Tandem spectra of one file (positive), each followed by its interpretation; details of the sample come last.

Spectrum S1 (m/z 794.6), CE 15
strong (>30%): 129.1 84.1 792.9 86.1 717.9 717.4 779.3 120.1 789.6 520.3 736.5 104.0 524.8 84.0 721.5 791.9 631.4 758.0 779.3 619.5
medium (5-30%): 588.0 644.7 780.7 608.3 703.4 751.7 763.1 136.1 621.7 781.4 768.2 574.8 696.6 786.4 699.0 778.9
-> Tentative composition C46H85NO7P+. This spectrum alone may not be enough to confirm it. The spectrum may be mixed. Eluted at 7.8 min.

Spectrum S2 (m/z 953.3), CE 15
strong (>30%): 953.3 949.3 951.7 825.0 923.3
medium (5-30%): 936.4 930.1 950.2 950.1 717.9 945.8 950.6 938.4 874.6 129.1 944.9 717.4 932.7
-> Likely multiply charged ion. This ion alone may not settle the call. (p = 0.90) The spectrum may be mixed. Eluted at 14.4 min.

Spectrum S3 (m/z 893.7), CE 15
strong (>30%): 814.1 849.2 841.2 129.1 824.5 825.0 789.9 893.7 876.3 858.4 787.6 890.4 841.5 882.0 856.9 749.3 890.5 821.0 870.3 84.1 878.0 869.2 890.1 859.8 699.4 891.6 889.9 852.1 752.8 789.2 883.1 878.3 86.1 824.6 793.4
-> Likely multiply charged ion. This ion alone may not settle the call. (p = 0.90) The spectrum may be mixed. Eluted at 7.6 min.

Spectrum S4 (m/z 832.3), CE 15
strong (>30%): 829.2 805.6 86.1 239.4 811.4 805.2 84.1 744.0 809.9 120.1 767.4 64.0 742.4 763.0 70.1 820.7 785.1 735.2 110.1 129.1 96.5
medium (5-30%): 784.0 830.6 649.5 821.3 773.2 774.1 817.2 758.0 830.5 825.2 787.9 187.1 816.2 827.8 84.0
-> Likely siloxane background ion. A better scan would help confirm this. (p = 0.93) The spectrum may be mixed. Eluted at 8.9 min.

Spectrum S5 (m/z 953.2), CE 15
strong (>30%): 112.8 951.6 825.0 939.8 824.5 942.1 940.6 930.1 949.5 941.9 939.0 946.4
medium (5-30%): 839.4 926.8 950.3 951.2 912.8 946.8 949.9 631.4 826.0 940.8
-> Likely multiply charged ion. This ion alone may not settle the call. (p = 0.90) The spectrum may be mixed. Eluted at 7.6 min.

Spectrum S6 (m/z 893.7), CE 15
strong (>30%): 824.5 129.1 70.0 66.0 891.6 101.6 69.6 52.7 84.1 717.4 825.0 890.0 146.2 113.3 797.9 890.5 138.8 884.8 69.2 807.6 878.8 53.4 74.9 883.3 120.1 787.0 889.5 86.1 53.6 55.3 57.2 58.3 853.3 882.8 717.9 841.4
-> Likely multiply charged ion. This ion alone may not settle the call. (p = 0.90) The spectrum may be mixed. Eluted at 14.6 min.

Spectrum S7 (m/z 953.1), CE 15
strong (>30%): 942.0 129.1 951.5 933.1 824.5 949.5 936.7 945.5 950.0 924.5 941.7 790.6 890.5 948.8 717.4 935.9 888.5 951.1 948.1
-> Likely multiply charged ion. This ion alone may not settle the call. (p = 0.90) The spectrum may be mixed. Eluted at 7.6 min.

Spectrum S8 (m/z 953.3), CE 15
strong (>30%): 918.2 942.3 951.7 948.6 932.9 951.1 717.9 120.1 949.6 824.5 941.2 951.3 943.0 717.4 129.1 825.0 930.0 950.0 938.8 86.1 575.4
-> Likely multiply charged ion. This ion alone may not settle the call. (p = 0.90) The spectrum may be mixed. Eluted at 7.7 min.

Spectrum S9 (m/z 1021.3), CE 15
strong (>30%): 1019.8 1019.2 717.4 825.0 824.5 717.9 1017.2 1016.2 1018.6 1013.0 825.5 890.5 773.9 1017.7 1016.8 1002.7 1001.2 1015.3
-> Likely multiply charged ion. This ion alone may not settle the call. (p = 0.90) The spectrum may be mixed. Eluted at 7.6 min.

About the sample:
MS platform: Waters SYNAPT G2-S
